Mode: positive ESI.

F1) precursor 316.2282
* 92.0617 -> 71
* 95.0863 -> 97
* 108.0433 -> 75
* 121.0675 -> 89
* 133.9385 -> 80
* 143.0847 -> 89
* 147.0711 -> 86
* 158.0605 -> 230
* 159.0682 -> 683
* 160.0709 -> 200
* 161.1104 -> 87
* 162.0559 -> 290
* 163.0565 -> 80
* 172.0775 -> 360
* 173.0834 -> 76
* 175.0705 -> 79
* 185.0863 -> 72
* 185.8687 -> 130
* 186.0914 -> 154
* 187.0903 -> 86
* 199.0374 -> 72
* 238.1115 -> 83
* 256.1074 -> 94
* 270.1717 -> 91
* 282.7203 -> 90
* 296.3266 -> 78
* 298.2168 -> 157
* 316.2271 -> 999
Ion formula probably C20H30NO2+. Observed at 7.0 min.

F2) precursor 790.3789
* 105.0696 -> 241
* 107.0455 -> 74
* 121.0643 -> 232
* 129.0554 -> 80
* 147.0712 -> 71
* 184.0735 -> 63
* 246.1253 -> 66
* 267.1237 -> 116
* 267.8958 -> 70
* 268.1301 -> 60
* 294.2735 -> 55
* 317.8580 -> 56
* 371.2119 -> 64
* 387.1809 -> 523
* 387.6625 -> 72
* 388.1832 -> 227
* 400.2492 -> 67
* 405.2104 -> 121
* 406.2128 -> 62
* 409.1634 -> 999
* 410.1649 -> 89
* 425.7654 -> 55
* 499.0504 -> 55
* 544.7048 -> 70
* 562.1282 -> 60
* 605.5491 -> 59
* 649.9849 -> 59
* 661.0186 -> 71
Ion formula probably C44H56NO12+. This ion alone may not settle the call. Confidence 0.70. Observed at 5.7 min.
Assigned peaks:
  m/z 105.0696 C8H9+
  m/z 121.0643 C8H9O+
  m/z 129.0554 C6H9O3+
  m/z 184.0735 C12H10NO+
  m/z 246.1253 C18H16N+
  m/z 387.1809 C22H27O6+
  m/z 405.2104 C19H33O9+
  m/z 409.1634 C24H25O6+
  m/z 562.1282 C29H24NO11+

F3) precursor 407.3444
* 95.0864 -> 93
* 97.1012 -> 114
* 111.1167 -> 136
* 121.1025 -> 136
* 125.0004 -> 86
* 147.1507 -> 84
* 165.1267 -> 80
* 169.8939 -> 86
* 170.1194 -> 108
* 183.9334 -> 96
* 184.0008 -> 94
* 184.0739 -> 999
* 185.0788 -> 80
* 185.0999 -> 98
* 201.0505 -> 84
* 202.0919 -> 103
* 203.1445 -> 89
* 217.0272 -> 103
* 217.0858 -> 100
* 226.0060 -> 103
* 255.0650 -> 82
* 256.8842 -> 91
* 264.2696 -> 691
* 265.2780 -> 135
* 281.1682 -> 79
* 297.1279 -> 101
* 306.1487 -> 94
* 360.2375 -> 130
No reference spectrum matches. Formula: undetermined. By mass alone: 111.1167 C8H15+, 97.1012 C7H13+, 95.0864 C7H11+. Observed at 8.2 min.

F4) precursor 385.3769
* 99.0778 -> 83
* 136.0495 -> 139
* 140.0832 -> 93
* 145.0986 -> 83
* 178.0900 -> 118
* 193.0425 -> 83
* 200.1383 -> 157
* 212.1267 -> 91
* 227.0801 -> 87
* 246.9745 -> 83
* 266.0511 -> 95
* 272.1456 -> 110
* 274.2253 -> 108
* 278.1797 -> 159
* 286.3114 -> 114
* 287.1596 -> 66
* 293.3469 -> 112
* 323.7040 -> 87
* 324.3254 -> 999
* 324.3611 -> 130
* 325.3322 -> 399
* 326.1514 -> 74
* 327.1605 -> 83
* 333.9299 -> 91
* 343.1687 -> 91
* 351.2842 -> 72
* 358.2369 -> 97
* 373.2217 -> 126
Ion formula probably C23H49N2O2+. A better scan would help confirm this. Confidence 0.68. Observed at 7.7 min.
Structure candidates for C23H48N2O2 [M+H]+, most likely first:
  N,N-dimethyl-3-(octadecanoylamino)propan-1-amine oxide, CCCCCCCCCCCCCCCCCC(=O)NCCC[N+](C)(C)[O-] (0.31)
  other (0.69)
Assigned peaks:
  m/z 286.3114 C18H40NO+
  m/z 324.3254 C21H42NO+
  m/z 324.3611 C22H46N+

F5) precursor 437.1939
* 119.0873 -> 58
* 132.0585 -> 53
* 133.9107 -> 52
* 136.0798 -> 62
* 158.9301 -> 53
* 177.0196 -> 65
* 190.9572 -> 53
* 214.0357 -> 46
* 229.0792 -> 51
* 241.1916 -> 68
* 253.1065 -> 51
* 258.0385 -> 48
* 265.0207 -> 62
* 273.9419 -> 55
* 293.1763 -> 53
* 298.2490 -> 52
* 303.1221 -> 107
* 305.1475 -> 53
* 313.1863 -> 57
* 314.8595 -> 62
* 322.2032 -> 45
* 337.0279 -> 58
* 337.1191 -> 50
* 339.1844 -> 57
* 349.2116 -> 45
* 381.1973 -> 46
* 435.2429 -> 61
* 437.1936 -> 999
Ion formula probably C24H30NaO6+. A better scan would help confirm this. Observed at 6.0 min.

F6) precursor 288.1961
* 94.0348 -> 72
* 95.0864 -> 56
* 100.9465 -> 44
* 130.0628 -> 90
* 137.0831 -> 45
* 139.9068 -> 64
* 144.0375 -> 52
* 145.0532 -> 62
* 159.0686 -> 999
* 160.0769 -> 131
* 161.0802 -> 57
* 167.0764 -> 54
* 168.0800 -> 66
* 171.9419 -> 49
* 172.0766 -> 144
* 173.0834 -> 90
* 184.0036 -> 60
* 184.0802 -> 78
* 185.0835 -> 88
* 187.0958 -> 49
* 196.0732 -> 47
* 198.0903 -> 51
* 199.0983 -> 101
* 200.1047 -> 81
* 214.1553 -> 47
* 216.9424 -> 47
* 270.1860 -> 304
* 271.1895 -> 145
Ion formula probably C18H26NO2+. A better scan would help confirm this. Confidence 0.80. Observed at 5.3 min.
Assigned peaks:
  m/z 95.0864 C7H11+
  m/z 200.1047 C13H14NO+
  m/z 270.1860 C18H24NO+

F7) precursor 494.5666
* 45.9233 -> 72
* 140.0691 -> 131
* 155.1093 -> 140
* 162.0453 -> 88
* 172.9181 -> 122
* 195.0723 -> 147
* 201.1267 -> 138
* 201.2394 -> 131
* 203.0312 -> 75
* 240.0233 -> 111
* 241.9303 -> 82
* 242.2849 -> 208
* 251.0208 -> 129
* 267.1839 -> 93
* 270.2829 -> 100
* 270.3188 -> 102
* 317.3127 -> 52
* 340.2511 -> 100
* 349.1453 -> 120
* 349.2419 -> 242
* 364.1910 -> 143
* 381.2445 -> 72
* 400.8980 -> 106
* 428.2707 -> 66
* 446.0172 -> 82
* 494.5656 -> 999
Ion formula probably C34H72N+. Some main peaks are unassigned, so the spectrum may be mixed. Observed at 8.1 min.

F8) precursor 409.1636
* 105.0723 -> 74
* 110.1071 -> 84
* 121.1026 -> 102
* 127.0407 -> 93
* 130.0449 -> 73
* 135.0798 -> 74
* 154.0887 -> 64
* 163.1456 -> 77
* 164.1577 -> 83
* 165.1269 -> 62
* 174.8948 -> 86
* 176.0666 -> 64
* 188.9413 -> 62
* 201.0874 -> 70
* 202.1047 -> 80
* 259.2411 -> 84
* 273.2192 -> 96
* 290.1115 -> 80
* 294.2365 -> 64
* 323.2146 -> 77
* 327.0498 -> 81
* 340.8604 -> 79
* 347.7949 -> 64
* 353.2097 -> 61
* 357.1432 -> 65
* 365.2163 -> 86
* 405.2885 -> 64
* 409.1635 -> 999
Ion formula probably C22H26NaO6+. A better scan would help confirm this. Observed at 5.6 min.

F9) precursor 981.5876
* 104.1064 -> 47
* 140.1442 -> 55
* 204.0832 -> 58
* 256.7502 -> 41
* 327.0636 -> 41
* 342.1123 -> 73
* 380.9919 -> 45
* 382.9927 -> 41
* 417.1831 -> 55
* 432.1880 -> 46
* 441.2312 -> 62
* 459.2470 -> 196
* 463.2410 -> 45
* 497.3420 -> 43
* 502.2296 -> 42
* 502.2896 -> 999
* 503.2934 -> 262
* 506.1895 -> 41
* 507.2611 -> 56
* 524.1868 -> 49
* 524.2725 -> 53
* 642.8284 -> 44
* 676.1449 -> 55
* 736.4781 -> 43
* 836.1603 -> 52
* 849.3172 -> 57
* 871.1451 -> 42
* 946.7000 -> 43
Likely the lipid LPE 18:1 (C23H46NO7P, [2M+Na]+). This ion alone may not settle the call. Confidence 0.72. Observed at 6.9 min.
Assigned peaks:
  m/z 104.1064 C5H14NO+
  m/z 140.1442 C9H18N+
  m/z 204.0832 C6H15NNaO5+

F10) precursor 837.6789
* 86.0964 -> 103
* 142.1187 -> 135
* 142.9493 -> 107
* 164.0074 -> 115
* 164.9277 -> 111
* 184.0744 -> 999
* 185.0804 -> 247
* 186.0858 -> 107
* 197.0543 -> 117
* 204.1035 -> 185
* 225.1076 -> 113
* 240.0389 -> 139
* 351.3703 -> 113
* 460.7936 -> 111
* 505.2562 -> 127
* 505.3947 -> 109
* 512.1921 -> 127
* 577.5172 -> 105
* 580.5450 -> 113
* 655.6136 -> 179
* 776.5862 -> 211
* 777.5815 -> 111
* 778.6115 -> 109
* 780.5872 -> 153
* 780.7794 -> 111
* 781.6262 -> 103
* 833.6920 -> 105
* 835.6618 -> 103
Ion formula probably C47H95N2NaO6P+. This ion alone may not settle the call. Observed at 8.1 min.

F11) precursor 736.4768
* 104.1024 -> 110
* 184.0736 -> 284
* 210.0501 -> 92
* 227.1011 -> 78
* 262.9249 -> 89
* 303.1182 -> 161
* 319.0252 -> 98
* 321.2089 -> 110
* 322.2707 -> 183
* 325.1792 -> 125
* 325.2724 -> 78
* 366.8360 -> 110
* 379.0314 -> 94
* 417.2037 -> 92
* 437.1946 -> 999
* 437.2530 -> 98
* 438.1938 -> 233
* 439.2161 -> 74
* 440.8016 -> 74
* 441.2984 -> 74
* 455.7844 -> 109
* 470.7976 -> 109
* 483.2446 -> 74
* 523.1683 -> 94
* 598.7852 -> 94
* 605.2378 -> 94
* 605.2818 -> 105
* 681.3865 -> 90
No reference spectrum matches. Tentative formulas, best first: C44H66NO8+ 0.09. Observed at 6.5 min.

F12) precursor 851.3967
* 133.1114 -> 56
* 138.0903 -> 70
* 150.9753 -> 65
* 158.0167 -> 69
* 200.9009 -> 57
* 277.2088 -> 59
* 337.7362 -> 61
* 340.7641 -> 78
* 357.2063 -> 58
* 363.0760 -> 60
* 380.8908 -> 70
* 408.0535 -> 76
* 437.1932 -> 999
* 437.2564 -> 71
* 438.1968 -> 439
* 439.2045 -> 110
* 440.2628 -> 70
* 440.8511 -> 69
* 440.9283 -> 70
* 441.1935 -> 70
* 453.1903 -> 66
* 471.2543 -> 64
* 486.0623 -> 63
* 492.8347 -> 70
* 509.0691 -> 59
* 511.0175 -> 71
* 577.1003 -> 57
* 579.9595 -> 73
Ion formula probably C48H60NaO12+. A better scan would help confirm this. Confidence 0.76. Observed at 6.0 min.
Assigned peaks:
  m/z 357.2063 C22H29O4+

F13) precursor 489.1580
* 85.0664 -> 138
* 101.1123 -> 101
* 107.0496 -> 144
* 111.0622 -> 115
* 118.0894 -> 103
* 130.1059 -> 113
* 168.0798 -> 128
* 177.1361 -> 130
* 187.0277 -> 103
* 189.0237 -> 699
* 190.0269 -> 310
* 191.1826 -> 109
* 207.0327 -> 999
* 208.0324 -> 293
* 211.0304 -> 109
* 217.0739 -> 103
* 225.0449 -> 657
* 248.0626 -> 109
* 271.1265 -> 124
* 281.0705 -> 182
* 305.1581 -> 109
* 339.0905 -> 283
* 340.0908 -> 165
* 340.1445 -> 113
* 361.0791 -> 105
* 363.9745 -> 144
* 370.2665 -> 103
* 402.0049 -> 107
Likely siloxane background ion. A better scan would help confirm this. Confidence 0.93. Observed at 4.3 min.

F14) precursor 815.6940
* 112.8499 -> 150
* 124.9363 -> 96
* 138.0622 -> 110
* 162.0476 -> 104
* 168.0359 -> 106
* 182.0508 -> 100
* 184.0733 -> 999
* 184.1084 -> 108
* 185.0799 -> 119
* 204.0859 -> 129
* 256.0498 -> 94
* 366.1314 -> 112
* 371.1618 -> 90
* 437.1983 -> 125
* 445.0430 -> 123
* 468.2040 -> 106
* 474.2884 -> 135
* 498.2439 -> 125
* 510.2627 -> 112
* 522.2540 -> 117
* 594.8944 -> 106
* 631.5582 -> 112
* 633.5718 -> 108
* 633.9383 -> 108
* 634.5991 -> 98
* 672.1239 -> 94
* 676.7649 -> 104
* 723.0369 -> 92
Ion formula probably C47H96N2O6P+. A better scan would help confirm this. Observed at 6.6 min.

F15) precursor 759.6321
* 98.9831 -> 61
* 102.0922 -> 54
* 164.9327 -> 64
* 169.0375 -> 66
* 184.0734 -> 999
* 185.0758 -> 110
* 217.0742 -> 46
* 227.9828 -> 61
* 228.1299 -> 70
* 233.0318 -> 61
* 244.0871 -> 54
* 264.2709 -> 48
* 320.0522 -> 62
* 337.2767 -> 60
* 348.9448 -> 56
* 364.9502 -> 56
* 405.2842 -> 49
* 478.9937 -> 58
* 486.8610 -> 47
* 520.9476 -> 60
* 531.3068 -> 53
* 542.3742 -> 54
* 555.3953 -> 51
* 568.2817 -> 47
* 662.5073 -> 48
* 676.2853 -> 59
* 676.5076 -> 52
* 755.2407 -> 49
Tentatively the lipid SM 38:1;O2 (C43H87N2O6P, [M+H]+). Confidence 0.57. Observed at 7.6 min.
Assigned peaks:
  m/z 98.9831 H4O4P+
  m/z 102.0922 C5H12NO+
  m/z 169.0375 C3H10N2O4P+
  m/z 184.0734 C5H15NO4P+
  m/z 405.2842 C20H42N2O4P+

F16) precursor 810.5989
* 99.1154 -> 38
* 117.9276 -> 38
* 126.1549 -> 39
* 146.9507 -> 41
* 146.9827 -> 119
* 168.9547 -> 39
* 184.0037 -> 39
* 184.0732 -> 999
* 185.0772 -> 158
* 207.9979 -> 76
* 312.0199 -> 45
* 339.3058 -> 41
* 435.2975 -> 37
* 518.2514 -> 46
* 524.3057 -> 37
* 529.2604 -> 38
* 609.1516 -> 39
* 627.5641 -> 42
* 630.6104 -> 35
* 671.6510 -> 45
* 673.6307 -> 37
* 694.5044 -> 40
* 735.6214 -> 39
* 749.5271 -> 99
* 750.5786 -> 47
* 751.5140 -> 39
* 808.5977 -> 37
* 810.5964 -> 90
Likely formula C46H84NO8P ([M+H]+, ion C46H85NO8P+). Class: Glycerophospholipids. Confidence 0.93. Observed at 8.1 min.
Assigned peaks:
  m/z 146.9827 C4H4O4P+
  m/z 184.0732 C5H15NO4P+
  m/z 339.3058 C25H39+
  m/z 750.5786 C44H81NO6P+
  m/z 810.5964 precursor

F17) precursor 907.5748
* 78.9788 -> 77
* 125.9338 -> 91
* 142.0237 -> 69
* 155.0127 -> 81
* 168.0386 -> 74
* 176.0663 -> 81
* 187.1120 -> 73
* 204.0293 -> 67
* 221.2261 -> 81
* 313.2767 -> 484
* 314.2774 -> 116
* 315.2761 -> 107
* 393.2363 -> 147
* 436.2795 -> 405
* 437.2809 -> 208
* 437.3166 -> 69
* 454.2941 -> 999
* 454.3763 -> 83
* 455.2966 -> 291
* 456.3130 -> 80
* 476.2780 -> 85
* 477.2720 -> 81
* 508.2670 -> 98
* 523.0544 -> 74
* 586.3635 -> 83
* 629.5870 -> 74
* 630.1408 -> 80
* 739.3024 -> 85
Ion formula probably C42H89N2O14P2+. A better scan would help confirm this. Confidence 0.80. Observed at 6.7 min.
Assigned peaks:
  m/z 204.0293 C10H6NO4+
  m/z 221.2261 C16H29+
  m/z 586.3635 C27H58NO8P2+

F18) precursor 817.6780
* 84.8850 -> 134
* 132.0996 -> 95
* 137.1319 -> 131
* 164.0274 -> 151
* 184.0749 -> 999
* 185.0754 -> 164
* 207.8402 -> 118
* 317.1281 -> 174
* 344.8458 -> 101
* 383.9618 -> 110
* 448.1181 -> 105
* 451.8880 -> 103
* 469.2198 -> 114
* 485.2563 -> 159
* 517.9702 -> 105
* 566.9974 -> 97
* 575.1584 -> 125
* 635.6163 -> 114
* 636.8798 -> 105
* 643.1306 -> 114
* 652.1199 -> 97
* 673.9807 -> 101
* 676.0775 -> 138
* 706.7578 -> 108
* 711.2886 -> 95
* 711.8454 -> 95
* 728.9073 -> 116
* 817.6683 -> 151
Tentatively the lipid PC O-38:2 (C46H90NO7P, [M+NH4]+). Observed at 6.6 min.

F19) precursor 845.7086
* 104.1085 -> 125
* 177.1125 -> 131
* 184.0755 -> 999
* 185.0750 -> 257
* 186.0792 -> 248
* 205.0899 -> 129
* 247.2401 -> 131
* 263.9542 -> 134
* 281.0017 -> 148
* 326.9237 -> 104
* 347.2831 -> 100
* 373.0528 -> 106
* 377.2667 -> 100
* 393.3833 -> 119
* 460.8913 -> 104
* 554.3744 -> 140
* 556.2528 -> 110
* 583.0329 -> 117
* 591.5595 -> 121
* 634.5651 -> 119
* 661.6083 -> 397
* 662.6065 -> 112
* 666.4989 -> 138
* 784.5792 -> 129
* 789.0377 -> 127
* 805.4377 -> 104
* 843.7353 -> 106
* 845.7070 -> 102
Likely the lipid PC O-40:2 (C48H94NO7P, [M+NH4]+). Observed at 8.1 min.

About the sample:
Study organism: Homo sapiens
MS platform: maXis
Preparation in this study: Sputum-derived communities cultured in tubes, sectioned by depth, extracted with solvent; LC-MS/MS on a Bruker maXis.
Run details: treatment: untreated; material: sputum culture section
Project: 3D WinCF Tubes
